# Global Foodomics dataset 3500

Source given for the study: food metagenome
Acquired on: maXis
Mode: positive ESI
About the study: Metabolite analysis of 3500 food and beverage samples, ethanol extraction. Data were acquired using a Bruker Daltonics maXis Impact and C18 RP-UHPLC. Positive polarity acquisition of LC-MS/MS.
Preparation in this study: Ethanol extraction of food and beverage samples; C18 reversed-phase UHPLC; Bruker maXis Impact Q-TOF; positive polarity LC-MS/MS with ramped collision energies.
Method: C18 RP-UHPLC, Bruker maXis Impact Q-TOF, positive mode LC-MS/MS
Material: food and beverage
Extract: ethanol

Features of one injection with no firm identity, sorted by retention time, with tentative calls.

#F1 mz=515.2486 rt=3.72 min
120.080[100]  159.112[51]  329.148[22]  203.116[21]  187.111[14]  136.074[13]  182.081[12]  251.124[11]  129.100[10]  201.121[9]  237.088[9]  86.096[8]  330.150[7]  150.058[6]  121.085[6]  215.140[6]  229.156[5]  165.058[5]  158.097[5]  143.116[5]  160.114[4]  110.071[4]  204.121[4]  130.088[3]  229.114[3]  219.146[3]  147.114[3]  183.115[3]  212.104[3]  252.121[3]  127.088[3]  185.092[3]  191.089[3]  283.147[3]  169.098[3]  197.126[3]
Tentative composition C26H35N4O7+. A better scan would help confirm this. (p = 0.62).
Peak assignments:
329.148: C13H21N4O6+
251.124: C9H19N2O6+
237.088: C11H13N2O4+
229.156: C11H21N2O3+
215.140: C10H19N2O3+
203.116: C7H15N4O3+
158.097: C11H12N+
120.080: C8H10N+
110.071: C5H8N3+
86.096: C5H12N+
Chance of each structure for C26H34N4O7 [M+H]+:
CC(C)CC(NC(=O)C(N)Cc1ccc(O)cc1)C(=O)NCC(=O)NC(Cc1ccc(O)cc1)C(=O)O (in silico) (0.11)
none of these (0.89)

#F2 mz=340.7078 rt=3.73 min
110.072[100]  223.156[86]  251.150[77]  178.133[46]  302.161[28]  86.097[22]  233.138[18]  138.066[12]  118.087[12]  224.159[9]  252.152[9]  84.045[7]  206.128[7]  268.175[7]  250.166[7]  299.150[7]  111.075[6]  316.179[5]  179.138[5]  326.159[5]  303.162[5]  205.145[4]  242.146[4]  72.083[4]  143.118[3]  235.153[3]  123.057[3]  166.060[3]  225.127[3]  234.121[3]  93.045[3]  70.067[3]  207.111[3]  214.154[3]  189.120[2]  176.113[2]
By mass alone: 118.087 C5H12NO2+, 86.097 C5H12N+, 84.045 C4H6NO+. No formula scored well. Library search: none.

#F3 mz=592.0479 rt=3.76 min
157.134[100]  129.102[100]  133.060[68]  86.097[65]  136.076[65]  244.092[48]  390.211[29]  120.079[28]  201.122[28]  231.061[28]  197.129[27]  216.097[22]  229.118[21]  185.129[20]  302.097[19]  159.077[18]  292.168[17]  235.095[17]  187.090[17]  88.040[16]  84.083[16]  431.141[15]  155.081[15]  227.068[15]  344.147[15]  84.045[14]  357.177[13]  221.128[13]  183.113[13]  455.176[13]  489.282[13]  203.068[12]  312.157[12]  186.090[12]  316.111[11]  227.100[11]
By mass alone: 88.040 C3H6NO2+, 86.097 C5H12N+, 84.045 C4H6NO+. No formula scored well. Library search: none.

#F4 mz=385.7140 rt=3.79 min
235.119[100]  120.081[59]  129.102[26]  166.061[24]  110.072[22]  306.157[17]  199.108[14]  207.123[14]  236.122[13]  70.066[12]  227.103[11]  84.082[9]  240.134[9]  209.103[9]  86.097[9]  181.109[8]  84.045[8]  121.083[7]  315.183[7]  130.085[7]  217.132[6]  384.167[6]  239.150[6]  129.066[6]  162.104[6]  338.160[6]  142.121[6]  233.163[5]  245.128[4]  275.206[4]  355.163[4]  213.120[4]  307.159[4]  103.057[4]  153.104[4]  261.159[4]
By mass alone: 86.097 C5H12N+, 84.082 C5H10N+, 84.045 C4H6NO+, 70.066 C4H8N+. No formula scored well. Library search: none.

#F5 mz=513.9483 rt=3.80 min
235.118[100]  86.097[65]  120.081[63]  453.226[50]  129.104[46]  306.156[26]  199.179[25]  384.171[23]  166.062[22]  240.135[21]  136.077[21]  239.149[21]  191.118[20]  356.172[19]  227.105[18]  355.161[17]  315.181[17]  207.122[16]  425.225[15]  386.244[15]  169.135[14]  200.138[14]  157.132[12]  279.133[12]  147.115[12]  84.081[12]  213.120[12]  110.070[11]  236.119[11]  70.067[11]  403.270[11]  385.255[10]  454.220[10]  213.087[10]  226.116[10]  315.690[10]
By mass alone: 86.097 C5H12N+, 84.081 C5H10N+, 70.067 C4H8N+. No formula scored well. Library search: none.

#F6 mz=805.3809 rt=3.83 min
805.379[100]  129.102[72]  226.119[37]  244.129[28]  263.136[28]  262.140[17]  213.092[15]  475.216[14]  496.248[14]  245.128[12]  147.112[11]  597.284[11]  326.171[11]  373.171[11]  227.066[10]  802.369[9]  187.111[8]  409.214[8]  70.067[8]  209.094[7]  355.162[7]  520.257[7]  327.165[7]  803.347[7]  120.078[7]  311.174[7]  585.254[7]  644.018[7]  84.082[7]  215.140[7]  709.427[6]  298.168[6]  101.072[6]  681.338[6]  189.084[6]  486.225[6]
By mass alone: 147.112 C6H15N2O2+, 101.072 C4H9N2O+, 84.082 C5H10N+. No formula scored well. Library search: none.

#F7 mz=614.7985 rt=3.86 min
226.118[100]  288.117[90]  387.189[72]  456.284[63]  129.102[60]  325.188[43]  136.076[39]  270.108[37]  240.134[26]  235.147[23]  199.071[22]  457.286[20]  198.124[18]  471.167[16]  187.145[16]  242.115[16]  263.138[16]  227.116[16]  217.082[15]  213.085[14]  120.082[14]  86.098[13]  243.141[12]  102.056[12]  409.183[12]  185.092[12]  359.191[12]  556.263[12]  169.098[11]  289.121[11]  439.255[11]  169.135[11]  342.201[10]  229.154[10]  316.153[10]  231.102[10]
By mass alone: 120.082 C8H10N+, 102.056 C4H8NO2+, 86.098 C5H12N+. No formula scored well. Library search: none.

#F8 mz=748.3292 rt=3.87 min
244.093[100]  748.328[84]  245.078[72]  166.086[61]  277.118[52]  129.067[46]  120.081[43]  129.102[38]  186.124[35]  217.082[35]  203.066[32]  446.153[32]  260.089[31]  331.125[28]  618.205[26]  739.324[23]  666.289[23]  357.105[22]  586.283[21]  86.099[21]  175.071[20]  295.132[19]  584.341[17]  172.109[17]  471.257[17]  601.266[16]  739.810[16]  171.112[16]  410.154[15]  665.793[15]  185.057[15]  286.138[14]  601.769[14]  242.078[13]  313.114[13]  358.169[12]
Neutral losses: C6H10O5 to 586.283. No formula scored well. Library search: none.
